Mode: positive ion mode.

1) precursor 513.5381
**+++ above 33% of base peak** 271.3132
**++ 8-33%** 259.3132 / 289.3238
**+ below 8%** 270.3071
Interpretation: Reads as inorganic or metal-containing ion. This scan alone may not settle the call. Confidence 0.78. Eluted at 1198 s.

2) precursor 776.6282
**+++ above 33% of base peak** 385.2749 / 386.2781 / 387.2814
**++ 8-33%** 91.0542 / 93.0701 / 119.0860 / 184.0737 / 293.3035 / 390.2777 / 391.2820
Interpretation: Fragments with one fitting formula: 119.0860 C9H11+, 93.0701 C7H9+, 91.0542 C7H7+. Eluted at 1200 s.

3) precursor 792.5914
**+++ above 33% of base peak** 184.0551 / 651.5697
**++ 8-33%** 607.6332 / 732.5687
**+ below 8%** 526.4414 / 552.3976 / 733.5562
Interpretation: Neutral losses: C2H4O2 to 732.5687. Tentative composition C46H83NO7P+. This scan alone may not settle the call. Eluted at 1204 s.

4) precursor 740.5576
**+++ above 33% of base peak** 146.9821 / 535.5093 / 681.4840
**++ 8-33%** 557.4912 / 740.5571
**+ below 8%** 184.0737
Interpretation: Neutral losses: C3H9N to 681.4840. Tentatively the lipid PC O-32:1 (C40H80NO7P, [M+Na]+). Confidence 0.55. Eluted at 1204 s.

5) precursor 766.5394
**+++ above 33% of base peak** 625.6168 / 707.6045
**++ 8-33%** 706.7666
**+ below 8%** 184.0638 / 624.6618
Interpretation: Tentative composition C43H77NO8P+. Much of the strong signal is not assigned to this ion. Eluted at 1207 s.

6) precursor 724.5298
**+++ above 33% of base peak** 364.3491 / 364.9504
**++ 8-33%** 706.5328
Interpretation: Ion formula C41H75NO7P+; adduct and structure open. This scan alone may not settle the call. Much of the strong signal is not assigned to this ion. Eluted at 1215 s.

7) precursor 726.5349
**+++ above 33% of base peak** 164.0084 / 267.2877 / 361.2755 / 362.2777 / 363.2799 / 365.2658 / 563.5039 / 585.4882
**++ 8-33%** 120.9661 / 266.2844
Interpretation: Tentative composition C41H75NO7P+. The selected precursor is its M+2 isotope peak. Eluted at 1218 s.

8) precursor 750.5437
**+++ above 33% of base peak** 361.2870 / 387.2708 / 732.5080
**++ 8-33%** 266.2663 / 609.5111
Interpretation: Probably PE 38:4, C43H78NO8P, as [M+H-H2O]+. Confidence 0.76. Eluted at 1221 s.

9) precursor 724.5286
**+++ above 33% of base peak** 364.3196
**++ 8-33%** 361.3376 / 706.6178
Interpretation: Tentative composition C41H75NO7P+. This scan alone may not settle the call. Eluted at 1223 s.

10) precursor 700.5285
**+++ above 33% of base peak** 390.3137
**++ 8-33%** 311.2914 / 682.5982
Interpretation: Tentative composition C39H75NO7P+. This scan alone may not settle the call. Confidence 0.72. Eluted at 1225 s.

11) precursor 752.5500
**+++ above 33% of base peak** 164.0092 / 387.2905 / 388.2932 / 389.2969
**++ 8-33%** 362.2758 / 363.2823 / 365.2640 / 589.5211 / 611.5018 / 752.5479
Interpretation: Unknown. Eluted at 1225 s.

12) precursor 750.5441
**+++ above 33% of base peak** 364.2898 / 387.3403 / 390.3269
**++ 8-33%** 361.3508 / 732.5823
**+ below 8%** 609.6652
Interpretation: Tentative composition C43H77NO7P+. This scan alone may not settle the call. Confidence 0.77. Eluted at 1231 s.

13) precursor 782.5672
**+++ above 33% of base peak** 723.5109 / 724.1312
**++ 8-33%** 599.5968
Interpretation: Tentative composition C42H82NNaO8P+. Eluted at 1238 s.

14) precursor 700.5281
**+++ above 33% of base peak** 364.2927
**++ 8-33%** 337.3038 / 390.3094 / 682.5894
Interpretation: Ion formula C39H75NO7P+; adduct and structure open. This scan alone may not settle the call. Much of the strong signal is not assigned to this ion. Eluted at 1240 s.

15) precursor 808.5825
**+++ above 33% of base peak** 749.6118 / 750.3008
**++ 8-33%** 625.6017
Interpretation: Ion formula C44H84NNaO8P+; adduct and structure open. This scan alone may not settle the call. Eluted at 1244 s.

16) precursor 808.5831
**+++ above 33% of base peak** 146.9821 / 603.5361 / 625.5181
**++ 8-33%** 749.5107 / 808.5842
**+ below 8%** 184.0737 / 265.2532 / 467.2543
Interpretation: Neutral losses: C3H9N to 749.5107. Likely formula C44H84NO8P ([M+Na]+, ion C44H84NNaO8P+). Class: Glycerophospholipids. Confidence 0.70. Eluted at 1253 s.

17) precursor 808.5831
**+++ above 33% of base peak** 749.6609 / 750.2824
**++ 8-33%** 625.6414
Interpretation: Tentative composition C44H84NNaO8P+. This scan alone may not settle the call. Much of the strong signal is not assigned to this ion. Eluted at 1253 s.

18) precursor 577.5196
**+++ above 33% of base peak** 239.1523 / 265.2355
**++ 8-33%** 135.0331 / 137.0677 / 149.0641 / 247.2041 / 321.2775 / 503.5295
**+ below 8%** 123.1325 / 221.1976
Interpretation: Tentative composition C37H69O4+. This scan alone may not settle the call. Much of the strong signal is not assigned to this ion. Eluted at 1258 s.

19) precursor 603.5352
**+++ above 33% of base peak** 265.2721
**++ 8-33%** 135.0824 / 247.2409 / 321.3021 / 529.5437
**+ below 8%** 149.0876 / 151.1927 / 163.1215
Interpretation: Ion formula C39H71O4+; adduct and structure open. This scan alone may not settle the call. Much of the strong signal is not assigned to this ion. Eluted at 1265 s.

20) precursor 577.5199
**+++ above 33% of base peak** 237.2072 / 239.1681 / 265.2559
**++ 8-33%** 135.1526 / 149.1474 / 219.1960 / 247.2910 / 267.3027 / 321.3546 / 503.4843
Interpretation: Tentative composition C37H69O4+. Much of the strong signal is not assigned to this ion. Eluted at 1268 s.

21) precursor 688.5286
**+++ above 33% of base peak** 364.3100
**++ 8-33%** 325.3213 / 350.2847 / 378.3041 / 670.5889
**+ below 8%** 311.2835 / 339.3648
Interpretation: Likely formula C38H74NO7P ([M+H]+, ion C38H75NO7P+). Class: Glycerophospholipids. This scan alone may not settle the call. Confidence 0.93. Eluted at 1268 s.

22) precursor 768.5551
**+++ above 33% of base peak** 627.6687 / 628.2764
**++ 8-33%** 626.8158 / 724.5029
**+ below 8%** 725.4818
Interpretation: Tentative composition C43H79NO8P+. Much of the strong signal is not assigned to this ion. Eluted at 1270 s.

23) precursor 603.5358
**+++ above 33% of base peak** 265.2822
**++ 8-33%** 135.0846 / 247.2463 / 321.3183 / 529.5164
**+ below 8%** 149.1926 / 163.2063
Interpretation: Ion formula C39H71O4+; adduct and structure open. This scan alone may not settle the call. Much of the strong signal is not assigned to this ion. Eluted at 1274 s.

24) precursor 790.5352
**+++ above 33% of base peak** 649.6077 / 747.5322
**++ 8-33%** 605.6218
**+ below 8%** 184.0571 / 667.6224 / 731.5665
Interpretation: Tentative composition C43H78NNaO8P+. This ion alone may not settle the call. Much of the strong signal is not assigned to this ion. Eluted at 1276 s.

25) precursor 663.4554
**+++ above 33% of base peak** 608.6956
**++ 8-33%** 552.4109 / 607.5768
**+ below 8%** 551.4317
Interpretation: Ion formula C42H64O4P+; adduct and structure open. This scan alone may not settle the call. Much of the strong signal is not assigned to this ion. Eluted at 1281 s.

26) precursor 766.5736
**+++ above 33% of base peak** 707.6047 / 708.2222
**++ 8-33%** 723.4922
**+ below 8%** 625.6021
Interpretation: Tentative composition C44H81NO7P+. This scan alone may not settle the call. Eluted at 1288 s.

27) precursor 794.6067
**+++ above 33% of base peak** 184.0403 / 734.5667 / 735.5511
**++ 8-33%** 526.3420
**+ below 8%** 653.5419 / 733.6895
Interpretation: Tentative composition C46H85NO7P+. Class: Glycerophospholipids. This scan alone may not settle the call. Confidence 0.90. Eluted at 1300 s.

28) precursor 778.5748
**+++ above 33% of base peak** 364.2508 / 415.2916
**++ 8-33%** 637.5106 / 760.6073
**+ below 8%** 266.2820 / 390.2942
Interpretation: Tentative composition C45H81NO7P+. Eluted at 1307 s.

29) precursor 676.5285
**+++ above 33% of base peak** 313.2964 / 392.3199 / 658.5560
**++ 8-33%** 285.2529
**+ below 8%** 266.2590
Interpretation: Tentative composition C37H75NO7P+. This scan alone may not settle the call. Much of the strong signal is not assigned to this ion. Eluted at 1309 s.

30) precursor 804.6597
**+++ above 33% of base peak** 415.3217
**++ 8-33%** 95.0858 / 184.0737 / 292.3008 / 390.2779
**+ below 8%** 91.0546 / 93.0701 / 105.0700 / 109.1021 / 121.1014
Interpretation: Fragments with one fitting formula: 121.1014 C9H13+, 105.0700 C8H9+, 95.0858 C7H11+, 93.0701 C7H9+, 91.0546 C7H7+. Eluted at 1311 s.

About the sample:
Organism or sample type: Homo sapiens
Acquired on: LTQ Orbitrap Velos
Sample: strain: HEK293T; material: cells; time: 48 h
Study: A global lipid map reveals host dependency factors conserved across SARS-CoV-2 variants
